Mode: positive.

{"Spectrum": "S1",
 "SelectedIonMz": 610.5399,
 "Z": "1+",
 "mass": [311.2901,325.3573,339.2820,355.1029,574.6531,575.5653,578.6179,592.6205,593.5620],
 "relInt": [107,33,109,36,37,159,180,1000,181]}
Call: Likely inorganic or metal-containing ion. Estimated probability 0.80. Retention 22.6 min.

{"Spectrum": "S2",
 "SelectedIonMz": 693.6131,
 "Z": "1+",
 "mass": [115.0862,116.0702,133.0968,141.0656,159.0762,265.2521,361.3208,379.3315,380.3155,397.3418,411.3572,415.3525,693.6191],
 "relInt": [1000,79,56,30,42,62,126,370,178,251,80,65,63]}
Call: C42H81N2O5+; most likely C42H80N2O5 as [M+H]+. No structure assigned. Estimated probability 0.96. Retention 22.6 min.
Peak formulas, by exact mass: 115.0862 C5H11N2O+ | 116.0702 C5H10NO2+ | 133.0968 C5H13N2O2+ | 159.0762 C6H11N2O3+ | 265.2521 C18H33O+ | 361.3208 C23H41N2O+ | 379.3315 C23H43N2O2+ | 380.3155 C23H42NO3+ | 397.3418 C23H45N2O3+ | 411.3572 C24H47N2O3+ | 415.3525 C23H47N2O4+ | 693.6191 precursor
Structure candidates for C42H80N2O5 [M+H]+, most likely first: CCCCCCCCCCCCCCCC(CC(=O)NC(CCCN)C(=O)O)OC(=O)CCCCCCCCCC1CC1CCCCCC: 0.24 | CCCCCCCCCC=CCCCCCCCC(=O)OC(CCCCCCCCC)CCCCCCCC(=O)NC(CCCN)C(=O)O: 0.03 | CCCCCCCCC=CCCCCCCCCC(=O)OC(CCCCCCCCCCCCCCC)CC(=O)NC(CCCN)C(=O)O (in silico): 0.03 | none of these: 0.70

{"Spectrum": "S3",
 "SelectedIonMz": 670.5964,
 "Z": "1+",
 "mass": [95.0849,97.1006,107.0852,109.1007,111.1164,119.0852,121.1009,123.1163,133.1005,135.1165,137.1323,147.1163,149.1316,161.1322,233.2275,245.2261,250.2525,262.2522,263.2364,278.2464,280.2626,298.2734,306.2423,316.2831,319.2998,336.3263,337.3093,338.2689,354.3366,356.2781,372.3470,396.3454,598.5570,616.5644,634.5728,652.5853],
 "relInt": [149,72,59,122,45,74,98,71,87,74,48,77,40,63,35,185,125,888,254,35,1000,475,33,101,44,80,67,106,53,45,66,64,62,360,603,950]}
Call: A weak lead: Cer 40:1;O5, C40H79NO6, [M+H]+. Estimated probability 0.86. Retention 22.6 min.
Peak formulas, by exact mass: 95.0849 C7H11+ | 97.1006 C7H13+ | 107.0852 C8H11+ | 109.1007 C8H13+ | 111.1164 C8H15+ | 119.0852 C9H11+ | 121.1009 C9H13+ | 123.1163 C9H15+ | 133.1005 C10H13+ | 135.1165 C10H15+ | 137.1323 C10H17+ | 147.1163 C11H15+ | 149.1316 C11H17+ | 161.1322 C12H17+ | 245.2261 C18H29+ | 250.2525 C17H32N+ | 262.2522 C18H32N+ | 263.2364 C18H31O+ | 280.2626 C18H34NO+ | 298.2734 C18H36NO2+ | 316.2831 C18H38NO3+ | 319.2998 C22H39O+ | 336.3263 C22H42NO+ | 337.3093 C22H41O2+ | 338.2689 C20H36NO3+ | 354.3366 C22H44NO2+ | 356.2781 C20H38NO4+ | 372.3470 C22H46NO3+ | 396.3454 C24H46NO3+ | 616.5644 C40H74NO3+ loss of 3 H2O | 634.5728 C40H76NO4+ loss of 2 H2O | 652.5853 C40H78NO5+ loss of H2O

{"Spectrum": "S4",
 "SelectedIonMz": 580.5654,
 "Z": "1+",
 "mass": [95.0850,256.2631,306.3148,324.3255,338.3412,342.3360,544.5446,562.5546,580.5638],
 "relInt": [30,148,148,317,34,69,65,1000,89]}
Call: A weak lead: Cer 37:1;O2, C37H73NO3, [M+H]+. Estimated probability 0.54. Retention 22.6 min.
Peak formulas, by exact mass: 256.2631 C16H34NO+ | 306.3148 C21H40N+ | 324.3255 C21H42NO+ | 342.3360 C21H44NO2+ | 544.5446 C37H70NO+ loss of 2 H2O | 562.5546 C37H72NO2+ loss of H2O | 580.5638 precursor

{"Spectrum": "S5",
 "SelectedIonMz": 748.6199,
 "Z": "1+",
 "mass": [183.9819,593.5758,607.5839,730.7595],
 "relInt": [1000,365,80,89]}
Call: Ion formula C42H87NO7P+; adduct and structure open. A better scan would help confirm this. Much of the strong signal is not assigned to this ion. Retention 22.6 min.

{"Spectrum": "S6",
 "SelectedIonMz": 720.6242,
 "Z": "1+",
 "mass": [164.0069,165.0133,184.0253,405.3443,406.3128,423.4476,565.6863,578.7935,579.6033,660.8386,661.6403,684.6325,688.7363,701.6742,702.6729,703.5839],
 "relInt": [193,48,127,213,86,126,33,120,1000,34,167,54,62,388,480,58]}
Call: Tentative composition C41H87NO6P+. A better scan would help confirm this. Retention 22.6 min.

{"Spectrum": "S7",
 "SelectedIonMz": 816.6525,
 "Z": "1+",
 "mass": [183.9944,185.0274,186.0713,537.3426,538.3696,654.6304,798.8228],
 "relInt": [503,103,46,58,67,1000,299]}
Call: Tentative composition C46H90NO10+. A better scan would help confirm this. Estimated probability 0.86. Retention 22.7 min.
Peak formulas, by exact mass: 654.6304 C45H82O2+•

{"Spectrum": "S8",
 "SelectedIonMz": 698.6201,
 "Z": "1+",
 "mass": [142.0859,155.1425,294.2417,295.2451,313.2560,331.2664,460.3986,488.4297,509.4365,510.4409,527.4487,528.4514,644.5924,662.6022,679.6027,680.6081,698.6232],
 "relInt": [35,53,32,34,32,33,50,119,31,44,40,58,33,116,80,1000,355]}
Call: Likely inorganic or metal-containing ion. A better scan would help confirm this. Estimated probability 0.78. Retention 22.7 min.

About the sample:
Source given for the study: soil microbial community
MS platform: LTQ Orbitrap Velos Pro
Sample metadata: treatment: rewetting with water to 19% gravimetric water; method: LC-MS/MS positive mode, reversed-phase lipidomics; material: arid grassland soil; time: 180 min after wet-up
Dataset: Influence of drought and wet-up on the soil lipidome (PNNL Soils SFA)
